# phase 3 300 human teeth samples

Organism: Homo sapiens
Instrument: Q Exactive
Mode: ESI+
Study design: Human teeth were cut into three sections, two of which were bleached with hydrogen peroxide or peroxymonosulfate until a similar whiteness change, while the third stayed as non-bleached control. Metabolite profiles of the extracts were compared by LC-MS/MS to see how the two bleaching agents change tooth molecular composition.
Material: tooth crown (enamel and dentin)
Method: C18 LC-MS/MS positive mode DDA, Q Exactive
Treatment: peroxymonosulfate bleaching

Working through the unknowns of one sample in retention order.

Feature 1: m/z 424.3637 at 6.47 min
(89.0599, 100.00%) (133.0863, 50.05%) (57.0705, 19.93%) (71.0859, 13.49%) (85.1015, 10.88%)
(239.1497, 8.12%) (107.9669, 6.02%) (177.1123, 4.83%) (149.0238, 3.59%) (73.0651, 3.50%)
[M+NH4]+ of C22H46O6; a weak lead is Laureth-5, CCCCCCCCCCCCOCCOCCOCCOCCOCCO or something close to it. Likely class: Organooxygen compounds. Estimated probability 0.67.
Peak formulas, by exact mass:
m/z 57.0705 C4H9+
m/z 71.0859 C5H11+
m/z 85.1015 C6H13+
m/z 239.1497 C10H23O6+
Candidates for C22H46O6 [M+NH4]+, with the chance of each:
Laureth-5, CCCCCCCCCCCCOCCOCCOCCOCCOCCO (67%)
CCCCCC(C)CCCCCOCCOCCOCCOCCOCCO (7%)
CCCCCCCCC(C)CCOCCOCCOCCOCCOCCO (6%)
CCCCCCC(C)CCCCOCCOCCOCCOCCOCCO (3%)
not listed (17%)

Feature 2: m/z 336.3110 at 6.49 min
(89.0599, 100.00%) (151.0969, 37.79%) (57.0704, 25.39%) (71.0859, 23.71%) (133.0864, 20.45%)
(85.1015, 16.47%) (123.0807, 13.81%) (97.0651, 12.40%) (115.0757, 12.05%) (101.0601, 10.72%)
Likely Triethylene Glycol Monododecyl Ether, CCCCCCCCCCCCOCCOCCOCCO or a close isomer (C18H38O4, [M+NH4]+). Likely class: Organooxygen compounds. Estimated probability 0.75.
Peak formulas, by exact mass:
m/z 57.0704 C4H9+
m/z 71.0859 C5H11+
m/z 85.1015 C6H13+
m/z 97.0651 C6H9O+
m/z 101.0601 C5H9O2+
m/z 115.0757 C6H11O2+
m/z 151.0969 C6H15O4+
Candidates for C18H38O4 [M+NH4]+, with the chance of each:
Triethylene Glycol Monododecyl Ether, CCCCCCCCCCCCOCCOCCOCCO (75%)
2-[2-[2-(10-methylundecoxy)ethoxy]ethoxy]ethanol, CC(C)CCCCCCCCCOCCOCCOCCO (3%)
not listed (22%)

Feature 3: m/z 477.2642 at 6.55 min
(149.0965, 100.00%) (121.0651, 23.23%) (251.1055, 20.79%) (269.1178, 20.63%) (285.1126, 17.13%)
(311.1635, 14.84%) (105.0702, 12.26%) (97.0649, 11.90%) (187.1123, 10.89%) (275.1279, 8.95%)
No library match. Formula: undetermined. Fragments with one fitting formula: 149.0965 C10H13O+, 121.0651 C8H9O+, 105.0702 C8H9+, 97.0649 C6H9O+.

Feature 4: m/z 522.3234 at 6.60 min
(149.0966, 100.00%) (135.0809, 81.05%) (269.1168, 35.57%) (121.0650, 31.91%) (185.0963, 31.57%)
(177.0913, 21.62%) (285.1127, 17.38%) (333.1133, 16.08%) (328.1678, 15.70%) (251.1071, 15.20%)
Tentative composition C32H44NO5+. Estimated probability 0.75.
Peak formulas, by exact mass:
m/z 121.0650 C8H9O+
m/z 135.0809 C9H11O+
m/z 149.0966 C10H13O+
m/z 177.0913 C11H13O2+
m/z 185.0963 C13H13O+
m/z 251.1071 C17H15O2+
m/z 285.1127 C17H17O4+
m/z 328.1678 C20H24O4+•

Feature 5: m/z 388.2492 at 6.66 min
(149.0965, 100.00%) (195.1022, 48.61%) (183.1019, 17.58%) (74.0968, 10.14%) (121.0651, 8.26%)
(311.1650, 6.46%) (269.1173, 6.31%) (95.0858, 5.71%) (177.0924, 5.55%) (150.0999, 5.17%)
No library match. Formula candidates: C23H34NO4+ (66% of fragment height). Assuming C23H34NO4+: peaks explained: 311.1650 C20H23O3+, 195.1022 C11H15O3+, 183.1019 C10H15O3+, 177.0924 C11H13O2+, 149.0965 C10H13O+, 121.0651 C8H9O+, 95.0858 C7H11+, 74.0968 C4H12N+.

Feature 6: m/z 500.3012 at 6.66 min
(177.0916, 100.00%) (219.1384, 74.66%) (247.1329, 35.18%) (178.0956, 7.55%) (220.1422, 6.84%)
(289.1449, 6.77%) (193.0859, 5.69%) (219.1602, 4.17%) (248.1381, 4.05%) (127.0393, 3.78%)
Tentative composition C29H42NO6+. Estimated probability 0.62.
Peak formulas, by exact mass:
m/z 177.0916 C11H13O2+
m/z 193.0859 C11H13O3+
m/z 219.1384 C14H19O2+
m/z 219.1602 C11H23O4+
m/z 247.1329 C15H19O3+
m/z 289.1449 C17H21O4+

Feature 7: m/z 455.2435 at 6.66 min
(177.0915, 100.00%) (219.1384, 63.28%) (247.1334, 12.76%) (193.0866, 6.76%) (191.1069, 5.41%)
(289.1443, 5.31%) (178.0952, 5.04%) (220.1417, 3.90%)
Tentative composition C27H35O6+. Estimated probability 0.62.
Peak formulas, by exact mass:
m/z 177.0915 C11H13O2+
m/z 191.1069 C12H15O2+
m/z 193.0866 C11H13O3+
m/z 219.1384 C14H19O2+
m/z 247.1334 C15H19O3+
m/z 289.1443 C17H21O4+

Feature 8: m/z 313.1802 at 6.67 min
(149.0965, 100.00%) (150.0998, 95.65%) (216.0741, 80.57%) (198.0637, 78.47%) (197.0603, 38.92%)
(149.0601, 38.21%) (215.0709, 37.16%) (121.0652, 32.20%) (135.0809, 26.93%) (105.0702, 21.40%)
Tentative composition C20H25O3+. Much of the strong signal is not assigned to this ion.
